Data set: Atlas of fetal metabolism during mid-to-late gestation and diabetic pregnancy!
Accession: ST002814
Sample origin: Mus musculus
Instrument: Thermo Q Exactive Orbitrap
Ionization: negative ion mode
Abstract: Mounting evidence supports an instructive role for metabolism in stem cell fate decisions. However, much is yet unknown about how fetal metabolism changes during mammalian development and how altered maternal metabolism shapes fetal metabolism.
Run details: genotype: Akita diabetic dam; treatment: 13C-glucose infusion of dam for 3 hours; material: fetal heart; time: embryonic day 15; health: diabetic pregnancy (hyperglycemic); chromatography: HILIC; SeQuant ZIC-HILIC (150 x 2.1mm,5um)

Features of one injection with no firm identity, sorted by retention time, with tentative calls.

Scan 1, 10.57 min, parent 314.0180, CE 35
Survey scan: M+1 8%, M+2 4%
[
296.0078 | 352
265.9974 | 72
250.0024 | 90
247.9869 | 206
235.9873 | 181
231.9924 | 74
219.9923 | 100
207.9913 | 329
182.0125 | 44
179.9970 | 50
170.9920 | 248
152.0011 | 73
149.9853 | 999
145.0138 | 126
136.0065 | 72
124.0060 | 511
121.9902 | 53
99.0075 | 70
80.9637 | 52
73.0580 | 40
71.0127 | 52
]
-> Neutral losses: H2O to 296.0078. Tentative formulas, best first: C11H9ClN3O6- (score 0.29, explains 93%).

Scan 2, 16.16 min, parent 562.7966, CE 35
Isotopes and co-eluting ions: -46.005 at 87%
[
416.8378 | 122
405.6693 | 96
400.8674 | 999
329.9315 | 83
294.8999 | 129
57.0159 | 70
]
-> Likely inorganic or metal-containing ion. (p = 0.80)

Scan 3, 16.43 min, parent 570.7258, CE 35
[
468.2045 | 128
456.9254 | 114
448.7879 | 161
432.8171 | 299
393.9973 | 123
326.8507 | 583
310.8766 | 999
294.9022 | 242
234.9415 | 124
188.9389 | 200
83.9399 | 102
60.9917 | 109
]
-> Likely inorganic or metal-containing ion. (p = 0.80)

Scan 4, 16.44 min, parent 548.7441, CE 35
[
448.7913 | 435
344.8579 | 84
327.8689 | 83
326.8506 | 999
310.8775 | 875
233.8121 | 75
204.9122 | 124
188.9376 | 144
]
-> Likely inorganic or metal-containing ion. (p = 0.80)

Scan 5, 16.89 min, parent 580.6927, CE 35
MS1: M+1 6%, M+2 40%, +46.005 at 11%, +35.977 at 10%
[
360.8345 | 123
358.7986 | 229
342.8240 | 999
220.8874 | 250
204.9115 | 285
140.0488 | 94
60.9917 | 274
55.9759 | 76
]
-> Likely inorganic or metal-containing ion. (p = 0.80)

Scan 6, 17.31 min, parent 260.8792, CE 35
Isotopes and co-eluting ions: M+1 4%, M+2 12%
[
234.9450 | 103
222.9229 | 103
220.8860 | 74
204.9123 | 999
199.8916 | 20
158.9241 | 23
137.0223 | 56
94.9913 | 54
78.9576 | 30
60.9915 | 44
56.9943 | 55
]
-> Likely inorganic or metal-containing ion. (p = 0.80)

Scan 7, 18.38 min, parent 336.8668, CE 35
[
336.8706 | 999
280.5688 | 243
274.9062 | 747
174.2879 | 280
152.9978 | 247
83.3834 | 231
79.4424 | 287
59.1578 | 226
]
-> Likely inorganic or metal-containing ion. A better scan would help confirm this. (p = 0.78)

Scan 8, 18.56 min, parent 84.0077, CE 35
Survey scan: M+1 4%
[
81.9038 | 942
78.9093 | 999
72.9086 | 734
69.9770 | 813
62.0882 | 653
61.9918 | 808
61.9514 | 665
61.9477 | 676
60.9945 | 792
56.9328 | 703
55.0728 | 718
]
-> Likely inorganic or metal-containing ion. (p = 0.65)

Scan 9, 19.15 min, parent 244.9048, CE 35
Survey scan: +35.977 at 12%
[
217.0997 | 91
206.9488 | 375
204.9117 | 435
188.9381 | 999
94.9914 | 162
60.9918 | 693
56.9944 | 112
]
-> Likely inorganic or metal-containing ion. (p = 0.80)
